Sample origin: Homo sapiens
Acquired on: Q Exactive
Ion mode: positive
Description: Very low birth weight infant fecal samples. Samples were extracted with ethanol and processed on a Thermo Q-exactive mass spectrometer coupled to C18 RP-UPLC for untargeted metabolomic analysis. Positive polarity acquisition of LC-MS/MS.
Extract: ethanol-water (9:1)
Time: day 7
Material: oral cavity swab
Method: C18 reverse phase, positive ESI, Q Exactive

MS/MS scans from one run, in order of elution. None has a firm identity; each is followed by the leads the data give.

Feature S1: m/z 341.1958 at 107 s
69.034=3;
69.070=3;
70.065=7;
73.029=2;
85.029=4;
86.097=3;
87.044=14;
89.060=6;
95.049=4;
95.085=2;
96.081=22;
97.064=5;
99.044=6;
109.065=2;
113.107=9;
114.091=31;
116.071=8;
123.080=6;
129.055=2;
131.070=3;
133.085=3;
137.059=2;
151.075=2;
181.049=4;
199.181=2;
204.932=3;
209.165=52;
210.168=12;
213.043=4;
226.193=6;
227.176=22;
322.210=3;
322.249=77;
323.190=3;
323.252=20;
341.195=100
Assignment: Best ion formula, uncertain: C16H30NaO6+. A better scan would help confirm this.

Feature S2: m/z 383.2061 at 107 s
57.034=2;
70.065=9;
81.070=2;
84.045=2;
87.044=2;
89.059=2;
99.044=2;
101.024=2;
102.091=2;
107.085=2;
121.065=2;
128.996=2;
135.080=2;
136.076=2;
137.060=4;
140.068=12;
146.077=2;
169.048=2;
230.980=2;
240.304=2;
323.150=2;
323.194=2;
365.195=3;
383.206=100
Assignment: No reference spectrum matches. No formula scored well. Neutral losses: H2O to 365.195. By mass alone: 107.085 C8H11+, 101.024 C4H5O3+, 89.059 C4H9O2+, 87.044 C4H7O2+, 84.045 C4H6NO+, 81.070 C6H9+, 70.065 C4H8N+, 57.034 C3H5O+.

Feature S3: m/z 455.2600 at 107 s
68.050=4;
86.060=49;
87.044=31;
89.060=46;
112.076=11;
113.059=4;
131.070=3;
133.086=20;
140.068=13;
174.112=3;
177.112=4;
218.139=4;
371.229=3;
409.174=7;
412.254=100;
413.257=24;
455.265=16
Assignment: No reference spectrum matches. No formula scored well. Neutral losses: HNCO to 412.254. By mass alone: 89.060 C4H9O2+, 87.044 C4H7O2+, 86.060 C4H8NO+.

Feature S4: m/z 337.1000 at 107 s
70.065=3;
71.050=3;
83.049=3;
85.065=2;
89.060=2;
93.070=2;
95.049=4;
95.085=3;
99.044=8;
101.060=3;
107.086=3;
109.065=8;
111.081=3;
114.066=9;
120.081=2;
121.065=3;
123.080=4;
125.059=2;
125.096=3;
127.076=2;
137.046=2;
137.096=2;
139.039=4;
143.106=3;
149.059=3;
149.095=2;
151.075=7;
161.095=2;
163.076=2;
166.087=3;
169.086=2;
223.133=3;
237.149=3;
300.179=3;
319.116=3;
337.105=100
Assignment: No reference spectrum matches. No formula scored well. By mass alone: 127.076 C7H11O2+, 120.081 C8H10N+, 107.086 C8H11+, 95.085 C7H11+, 93.070 C7H9+, 89.060 C4H9O2+, 71.050 C4H7O+, 70.065 C4H8N+.

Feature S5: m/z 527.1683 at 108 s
116.874=4;
117.850=4;
137.060=21 <C8H9O2+>;
140.068=100;
141.071=5;
151.075=13 <C9H11O2+>;
175.075=8 <C11H11O2+>;
177.054=17 <C10H9O3+>;
181.049=7 <C9H9O4+>;
215.070=4 <C13H11O3+>;
241.141=4 <C11H22NaO4+>;
245.794=4;
267.120=44 <C12H20NaO5+>;
267.150=6;
268.122=6;
269.137=9;
281.135=9 <C13H22NaO5+>;
283.119=9 <C14H19O6+>;
283.151=70 <C13H24NaO5+>;
284.156=5;
293.116=8 <C19H17O3+>;
299.127=6 <C16H20NaO4+>;
309.130=5 <C14H22NaO6+>;
317.139=37 <C18H21O5+>;
318.142=9;
370.810=5;
527.171=37 <precursor>
Assignment: Best ion formula, uncertain: C22H32NaO13+. Confidence 0.67.

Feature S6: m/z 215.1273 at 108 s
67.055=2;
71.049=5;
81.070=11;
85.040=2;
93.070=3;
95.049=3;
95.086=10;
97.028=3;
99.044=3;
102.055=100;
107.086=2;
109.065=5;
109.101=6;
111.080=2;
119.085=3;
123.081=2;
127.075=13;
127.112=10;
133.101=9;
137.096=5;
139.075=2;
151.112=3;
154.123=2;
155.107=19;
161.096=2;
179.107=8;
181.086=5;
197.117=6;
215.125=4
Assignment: Ion C11H19O4+, likely [M+H]+ of C11H18O4; structure open. Much of the strong signal is not assigned to this ion.

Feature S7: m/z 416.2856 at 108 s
87.044=5 <C4H7O2+>;
89.060=100 <C4H9O2+>;
90.063=4;
103.039=7 <C4H7O3+>;
108.044=5;
131.070=3;
133.086=80 <C6H13O3+>;
134.089=5;
156.011=3;
177.112=27 <C8H17O4+>;
221.139=4 <C10H21O5+>;
224.092=3;
239.148=2;
283.175=4 <C12H27O7+>;
285.020=6;
288.054=7;
327.201=3;
371.228=43 <C16H35O9+>;
372.231=9;
416.285=9 <precursor>
Assignment: Ion C18H42NO9+, likely [M+NH4]+ of C18H38O9; structure open. Class: Organooxygen compounds. Confidence 0.84.
Candidates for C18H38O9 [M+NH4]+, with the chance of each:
- 3,6,9,12,15,18,21,24-octaoxahexacosan-1-ol, CCOCCOCCOCCOCCOCCOCCOCCOCCO, p=41%
- other, p=59%

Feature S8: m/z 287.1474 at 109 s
57.034=2;
85.040=5;
95.049=4 <C6H7O+>;
99.044=5 <C5H7O2+>;
101.060=6 <C5H9O2+>;
102.055=6;
105.070=3;
107.049=29 <C7H7O+>;
108.052=3;
123.081=3;
125.060=3;
125.096=3;
135.080=15 <C9H11O+>;
143.107=3;
149.096=9 <C10H13O+>;
163.075=49;
164.079=5;
165.091=3;
167.070=100 <C9H11O3+>;
168.074=10;
181.086=3;
183.102=6 <C10H15O3+>;
193.086=7 <C11H13O3+>;
195.102=41 <C11H15O3+>;
196.105=5;
207.103=3;
207.138=16 <C13H19O2+>;
209.117=5 <C12H17O3+>;
211.097=8 <C11H15O4+>;
213.112=38 <C11H17O4+>;
214.116=5;
225.148=3;
235.097=4 <C13H15O4+>;
235.132=3;
253.107=8 <C13H17O5+>;
271.117=3
Assignment: Ion C14H23O6+, likely [M+H]+ of C14H22O6; structure open. Confidence 0.86.
Candidates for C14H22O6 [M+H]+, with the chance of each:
- COc1cc(CCCO)cc(OC)c1OC(CO)CO, p=14%
- other, p=86%
